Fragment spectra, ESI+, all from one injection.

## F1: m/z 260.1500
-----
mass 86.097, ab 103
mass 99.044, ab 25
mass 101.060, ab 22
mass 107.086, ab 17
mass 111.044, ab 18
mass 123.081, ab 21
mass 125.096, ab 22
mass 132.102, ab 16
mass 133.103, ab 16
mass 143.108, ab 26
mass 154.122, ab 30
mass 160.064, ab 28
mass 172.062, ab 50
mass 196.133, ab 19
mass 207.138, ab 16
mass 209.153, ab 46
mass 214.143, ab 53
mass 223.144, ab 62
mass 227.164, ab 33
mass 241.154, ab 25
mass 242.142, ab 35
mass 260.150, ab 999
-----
Best ion formula, uncertain: C12H22NO5+. (p = 0.79). Retention time: 2.6 min.
Peak assignments: 86.097 = C5H12N+ (C7H10O5 lost) | 99.044 = C5H7O2+ (C7H15NO3 lost) | 101.060 = C5H9O2+ (C7H13NO3 lost) | 107.086 = C8H11+ (C4H11NO5 lost) | 111.044 = C6H7O2+ (C6H15NO3 lost) | 123.081 = C8H11O+ (C4H11NO4 lost) | 132.102 = C6H14NO2+ (C6H8O3 lost) | 154.122 = C9H16NO+ (C3H6O4 lost) | 172.062 = C7H10NO4+ (C5H12O lost) | 196.133 = C11H18NO2+ (CH2O2 + H2O lost) | 214.143 = C11H20NO3+ (CH2O2 lost) | 260.150 = C12H22NO5+ precursor

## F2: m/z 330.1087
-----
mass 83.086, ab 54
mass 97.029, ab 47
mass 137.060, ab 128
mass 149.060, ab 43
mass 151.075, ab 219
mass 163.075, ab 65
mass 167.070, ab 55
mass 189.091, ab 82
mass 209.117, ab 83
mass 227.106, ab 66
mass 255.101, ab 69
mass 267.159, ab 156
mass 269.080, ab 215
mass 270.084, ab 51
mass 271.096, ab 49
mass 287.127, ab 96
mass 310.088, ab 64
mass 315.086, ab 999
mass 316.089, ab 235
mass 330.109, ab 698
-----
Reads as metal adduct ion. (p = 0.56). Retention time: 2.7 min.

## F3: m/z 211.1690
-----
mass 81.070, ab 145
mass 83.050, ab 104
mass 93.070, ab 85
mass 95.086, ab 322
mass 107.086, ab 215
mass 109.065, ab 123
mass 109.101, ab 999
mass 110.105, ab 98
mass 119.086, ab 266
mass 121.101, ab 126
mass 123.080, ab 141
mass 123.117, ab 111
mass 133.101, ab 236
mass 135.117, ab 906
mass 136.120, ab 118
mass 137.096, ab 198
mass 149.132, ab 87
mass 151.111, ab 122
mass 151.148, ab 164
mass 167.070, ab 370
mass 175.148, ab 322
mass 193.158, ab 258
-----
Ion C13H23O2+, likely [M+H]+ of C13H22O2; structure open. (p = 0.83). Retention time: 2.7 min.
Peak assignments: 81.070 = C6H9+ (C7H14O2 lost) | 83.050 = C5H7O+ (C8H16O lost) | 93.070 = C7H9+ (C6H14O2 lost) | 95.086 = C7H11+ (C6H12O2 lost) | 107.086 = C8H11+ (C5H12O2 lost) | 109.065 = C7H9O+ (C6H14O lost) | 109.101 = C8H13+ (C5H10O2 lost) | 121.101 = C9H13+ (C4H10O2 lost) | 123.080 = C8H11O+ (C5H12O lost) | 123.117 = C9H15+ (C4H8O2 lost) | 135.117 = C10H15+ (C3H8O2 lost) | 137.096 = C9H13O+ (C4H10O lost) | 149.132 = C11H17+ (C2H6O2 lost) | 151.111 = C10H15O+ (C3H8O lost) | 151.148 = C11H19+ (C2H4O2 lost) | 175.148 = C13H19+ (2 H2O lost) | 193.158 = C13H21O+ (H2O lost)

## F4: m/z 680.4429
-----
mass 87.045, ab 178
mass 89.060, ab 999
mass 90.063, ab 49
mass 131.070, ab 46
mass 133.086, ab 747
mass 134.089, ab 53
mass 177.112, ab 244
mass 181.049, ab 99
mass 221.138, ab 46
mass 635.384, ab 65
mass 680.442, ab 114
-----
Ion C30H66NO15+, likely [M+NH4]+ of C30H62O15; structure open. (p = 0.86). Retention time: 2.6 min.
Ranked candidates for C30H62O15 [M+NH4]+: CCOCCOCCOCCOCCOCCOCCOCCOCCOCCOCCOCCOCCOCCOCCO, p=0.43 | OCCOCCOCCOCCOCCOCCOCCCCOCCOCCOCCOCCOCCOCCOCCO, p=0.17 | none of these, p=0.40
Peak assignments: 87.045 = C4H7O2+ | 89.060 = C4H9O2+ | 131.070 = C6H11O3+ | 177.112 = C8H17O4+ | 181.049 = C9H9O4+ | 221.138 = C10H21O5+ | 635.384 = C28H59O15+ (C2H7N lost) | 680.442 = C30H66NO15+ precursor

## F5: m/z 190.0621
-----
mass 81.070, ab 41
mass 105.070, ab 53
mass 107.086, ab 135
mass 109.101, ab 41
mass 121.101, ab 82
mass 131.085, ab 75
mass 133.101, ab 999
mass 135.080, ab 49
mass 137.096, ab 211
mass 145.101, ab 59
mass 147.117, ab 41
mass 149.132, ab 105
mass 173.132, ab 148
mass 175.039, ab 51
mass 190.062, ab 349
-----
By mass alone: 107.086 C8H11+. No formula scored well. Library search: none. Retention time: 2.7 min.

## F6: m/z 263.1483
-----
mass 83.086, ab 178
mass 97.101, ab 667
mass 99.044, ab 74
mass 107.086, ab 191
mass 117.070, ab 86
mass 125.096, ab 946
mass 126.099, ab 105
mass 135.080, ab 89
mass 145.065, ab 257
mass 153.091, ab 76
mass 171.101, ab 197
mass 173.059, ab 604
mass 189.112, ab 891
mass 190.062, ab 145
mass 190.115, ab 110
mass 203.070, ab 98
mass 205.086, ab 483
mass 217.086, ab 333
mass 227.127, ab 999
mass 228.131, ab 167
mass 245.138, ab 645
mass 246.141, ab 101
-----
Likely the lipid MG 9:1;O2 (C12H22O6, [M+H]+). (p = 0.74). Retention time: 2.7 min.
Peak assignments: 83.086 = C6H11+ (C6H12O6 lost) | 97.101 = C7H13+ (C5H10O6 lost) | 99.044 = C5H7O2+ (C7H16O4 lost) | 107.086 = C8H11+ (C4H12O6 lost) | 117.070 = C9H9+ (C3H14O6 lost) | 135.080 = C9H11O+ (C3H12O5 lost) | 145.065 = C10H9O+ (C2H14O5 lost) | 153.091 = C9H13O2+ (C3H10O4 lost) | 171.101 = C9H15O3+ (C3H8O3 lost) | 189.112 = C9H17O4+ (C3H6O2 lost) | 227.127 = C12H19O4+ (2 H2O lost) | 245.138 = C12H21O5+ (H2O lost)

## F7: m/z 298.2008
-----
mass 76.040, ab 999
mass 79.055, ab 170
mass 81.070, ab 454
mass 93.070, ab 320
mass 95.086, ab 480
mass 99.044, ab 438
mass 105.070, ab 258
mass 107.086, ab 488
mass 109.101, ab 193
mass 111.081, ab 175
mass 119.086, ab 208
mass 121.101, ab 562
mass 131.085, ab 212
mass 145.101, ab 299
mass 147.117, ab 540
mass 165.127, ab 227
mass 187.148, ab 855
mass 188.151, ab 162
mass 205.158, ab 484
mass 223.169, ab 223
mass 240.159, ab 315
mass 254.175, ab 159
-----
Tentatively the lipid FA 14:2;O amide of glycine (C16H27NO4, [M+H]+). (p = 0.55). Retention time: 2.7 min.
Peak assignments: 76.040 = C2H6NO2+ | 79.055 = C6H7+ | 81.070 = C6H9+ | 93.070 = C7H9+ | 95.086 = C7H11+ | 99.044 = C5H7O2+ (C11H21NO2 lost) | 105.070 = C8H9+ (C8H19NO4 lost) | 107.086 = C8H11+ (C8H17NO4 lost) | 109.101 = C8H13+ (C8H15NO4 lost) | 111.081 = C7H11O+ (C9H17NO3 lost) | 119.086 = C9H11+ (C7H17NO4 lost) | 121.101 = C9H13+ (C7H15NO4 lost) | 131.085 = C10H11+ (C6H17NO4 lost) | 145.101 = C11H13+ (C5H15NO4 lost) | 147.117 = C11H15+ (C5H13NO4 lost) | 165.127 = C11H17O+ (C5H11NO3 lost) | 187.148 = C14H19+ (C2H9NO4 lost) | 205.158 = C14H21O+ (C2H7NO3 lost) | 223.169 = C14H23O2+ (C2H5NO2 lost) | 240.159 = C13H22NO3+ (C3H6O lost) | 254.175 = C14H24NO3+ (C2H4O lost)

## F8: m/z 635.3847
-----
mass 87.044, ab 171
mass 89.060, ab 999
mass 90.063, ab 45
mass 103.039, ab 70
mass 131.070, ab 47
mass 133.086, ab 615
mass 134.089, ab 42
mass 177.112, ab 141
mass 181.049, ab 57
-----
Likely HO-PEG14-OH, OCCOCCOCCOCCOCCOCCOCCOCCOCCOCCOCCOCCOCCOCCO (C28H58O15, [M+H]+). (p = 0.83). Retention time: 2.6 min.
Ranked candidates for C28H58O15 [M+H]+: HO-PEG14-OH, OCCOCCOCCOCCOCCOCCOCCOCCOCCOCCOCCOCCOCCOCCO, p=0.83 | none of these, p=0.17
Peak assignments: 87.044 = C4H7O2+ | 89.060 = C4H9O2+ | 103.039 = C4H7O3+ | 131.070 = C6H11O3+ | 177.112 = C8H17O4+ | 181.049 = C9H9O4+

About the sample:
Listed for the study as a whole: Homo sapiens, environmental samples
MS platform: Orbitrap (Q-Exactive)
Preparation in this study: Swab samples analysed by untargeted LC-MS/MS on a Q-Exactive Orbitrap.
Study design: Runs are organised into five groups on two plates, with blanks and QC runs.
Material: swab
MassIVE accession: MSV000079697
